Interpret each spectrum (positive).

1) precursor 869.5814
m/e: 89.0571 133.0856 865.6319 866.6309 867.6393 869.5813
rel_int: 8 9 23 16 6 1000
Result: Best ion formula, uncertain: C42H86NaO16+. This ion alone may not settle the call. It comes off at 380 s.

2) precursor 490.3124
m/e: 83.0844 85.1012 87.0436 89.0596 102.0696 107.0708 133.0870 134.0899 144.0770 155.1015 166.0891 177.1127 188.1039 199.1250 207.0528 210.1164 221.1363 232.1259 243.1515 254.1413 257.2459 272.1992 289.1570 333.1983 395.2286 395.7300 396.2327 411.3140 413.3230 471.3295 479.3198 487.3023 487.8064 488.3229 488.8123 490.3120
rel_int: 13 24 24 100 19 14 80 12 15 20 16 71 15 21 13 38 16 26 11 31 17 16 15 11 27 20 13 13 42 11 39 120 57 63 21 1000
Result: By mass alone: 107.0708 C4H11O3+, 89.0596 C4H9O2+, 87.0436 C4H7O2+, 85.1012 C6H13+. It comes off at 379 s.

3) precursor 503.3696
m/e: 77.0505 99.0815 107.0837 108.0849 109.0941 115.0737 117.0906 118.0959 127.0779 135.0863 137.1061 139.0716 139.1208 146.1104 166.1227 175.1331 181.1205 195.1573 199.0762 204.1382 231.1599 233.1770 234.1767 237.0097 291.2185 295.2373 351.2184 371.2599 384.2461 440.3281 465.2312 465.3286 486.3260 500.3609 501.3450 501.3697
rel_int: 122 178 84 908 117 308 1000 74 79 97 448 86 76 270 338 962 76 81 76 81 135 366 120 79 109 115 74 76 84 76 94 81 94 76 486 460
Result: By mass alone: 166.1227 C10H16NO+. It comes off at 397 s.

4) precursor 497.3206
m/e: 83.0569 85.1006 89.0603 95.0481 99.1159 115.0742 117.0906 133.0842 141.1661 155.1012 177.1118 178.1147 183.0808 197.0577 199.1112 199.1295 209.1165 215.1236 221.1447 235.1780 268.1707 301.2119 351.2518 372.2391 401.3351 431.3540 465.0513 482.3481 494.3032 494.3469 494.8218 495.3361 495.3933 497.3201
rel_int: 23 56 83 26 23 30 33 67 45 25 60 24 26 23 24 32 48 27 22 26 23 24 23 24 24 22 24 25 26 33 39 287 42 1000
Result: By mass alone: 89.0603 C4H9O2+, 85.1006 C6H13+. It comes off at 393 s.

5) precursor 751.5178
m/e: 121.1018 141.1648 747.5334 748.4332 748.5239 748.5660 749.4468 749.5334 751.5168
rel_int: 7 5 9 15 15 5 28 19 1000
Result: Best ion formula, uncertain: C37H76NaO13+. This ion alone may not settle the call. It comes off at 395 s.

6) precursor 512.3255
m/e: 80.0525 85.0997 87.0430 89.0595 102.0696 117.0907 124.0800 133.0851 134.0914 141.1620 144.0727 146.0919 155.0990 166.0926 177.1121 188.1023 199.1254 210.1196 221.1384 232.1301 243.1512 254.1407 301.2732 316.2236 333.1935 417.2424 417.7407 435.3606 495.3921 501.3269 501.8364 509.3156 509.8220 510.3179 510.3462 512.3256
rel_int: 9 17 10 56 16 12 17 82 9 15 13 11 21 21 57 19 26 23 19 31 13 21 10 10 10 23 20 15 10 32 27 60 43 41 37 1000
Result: By mass alone: 146.0919 C5H12N3O2+, 89.0595 C4H9O2+. It comes off at 378 s.

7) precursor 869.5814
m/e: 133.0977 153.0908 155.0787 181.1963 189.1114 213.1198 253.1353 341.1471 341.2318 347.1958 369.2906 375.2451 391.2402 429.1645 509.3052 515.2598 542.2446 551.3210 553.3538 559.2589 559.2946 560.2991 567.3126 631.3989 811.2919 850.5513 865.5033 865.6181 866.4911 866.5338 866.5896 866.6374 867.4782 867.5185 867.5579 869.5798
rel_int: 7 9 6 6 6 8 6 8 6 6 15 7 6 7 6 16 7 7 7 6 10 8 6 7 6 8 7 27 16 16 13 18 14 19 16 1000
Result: Best ion formula, uncertain: C42H86NaO16+. This ion alone may not settle the call. It comes off at 377 s.

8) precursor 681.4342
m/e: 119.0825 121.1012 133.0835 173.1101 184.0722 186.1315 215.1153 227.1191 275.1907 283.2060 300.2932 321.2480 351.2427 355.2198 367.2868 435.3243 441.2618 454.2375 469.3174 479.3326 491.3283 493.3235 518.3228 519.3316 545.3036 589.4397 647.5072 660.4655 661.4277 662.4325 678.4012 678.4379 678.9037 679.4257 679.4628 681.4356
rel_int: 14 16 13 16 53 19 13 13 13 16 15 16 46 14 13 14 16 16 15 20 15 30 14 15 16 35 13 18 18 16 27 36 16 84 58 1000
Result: Mass differences fit HF to 661.4277. By mass alone: 121.1012 C9H13+. It comes off at 393 s.

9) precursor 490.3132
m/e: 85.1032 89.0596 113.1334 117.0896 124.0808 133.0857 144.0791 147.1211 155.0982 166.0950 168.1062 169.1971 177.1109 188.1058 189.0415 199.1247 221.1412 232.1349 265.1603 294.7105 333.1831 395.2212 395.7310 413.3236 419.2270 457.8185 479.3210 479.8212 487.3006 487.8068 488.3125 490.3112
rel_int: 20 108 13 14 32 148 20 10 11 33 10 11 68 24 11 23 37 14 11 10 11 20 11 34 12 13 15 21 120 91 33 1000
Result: By mass alone: 133.0857 C6H13O3+, 89.0596 C4H9O2+. It comes off at 378 s.

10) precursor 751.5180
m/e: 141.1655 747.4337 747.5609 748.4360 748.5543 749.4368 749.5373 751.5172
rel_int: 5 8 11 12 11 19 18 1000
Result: The ion is C37H76NaO13+. This ion alone may not settle the call. It comes off at 396 s.

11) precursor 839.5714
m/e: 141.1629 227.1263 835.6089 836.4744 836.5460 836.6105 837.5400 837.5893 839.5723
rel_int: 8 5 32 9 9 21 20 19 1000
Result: Best ion formula, uncertain: C41H84NaO15+. This ion alone may not settle the call. It comes off at 394 s.

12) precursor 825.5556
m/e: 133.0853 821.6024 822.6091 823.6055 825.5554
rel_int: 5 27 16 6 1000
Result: Best ion formula, uncertain: C40H82NaO15+. This ion alone may not settle the call. It comes off at 381 s.

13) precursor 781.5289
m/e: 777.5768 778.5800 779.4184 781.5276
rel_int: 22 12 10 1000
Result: Best ion formula, uncertain: C38H78NaO14+. This ion alone may not settle the call. It comes off at 380 s.

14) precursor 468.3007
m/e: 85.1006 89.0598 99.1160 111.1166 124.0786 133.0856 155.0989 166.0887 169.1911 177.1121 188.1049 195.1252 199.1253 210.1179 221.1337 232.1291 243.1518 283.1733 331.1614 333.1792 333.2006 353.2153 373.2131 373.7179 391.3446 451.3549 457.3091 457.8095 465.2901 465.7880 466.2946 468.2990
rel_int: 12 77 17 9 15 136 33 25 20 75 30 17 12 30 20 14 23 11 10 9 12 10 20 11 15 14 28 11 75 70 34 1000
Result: By mass alone: 111.1166 C8H15+, 99.1160 C7H15+, 89.0598 C4H9O2+, 85.1006 C6H13+. It comes off at 379 s.

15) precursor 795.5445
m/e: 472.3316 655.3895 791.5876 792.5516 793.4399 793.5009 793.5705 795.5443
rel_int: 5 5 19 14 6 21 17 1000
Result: Best ion formula, uncertain: C39H80NaO14+. This ion alone may not settle the call. It comes off at 395 s.

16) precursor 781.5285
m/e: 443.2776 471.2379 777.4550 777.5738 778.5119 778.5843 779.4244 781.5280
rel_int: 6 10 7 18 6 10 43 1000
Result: Best ion formula, uncertain: C38H78NaO14+. This ion alone may not settle the call. It comes off at 377 s.
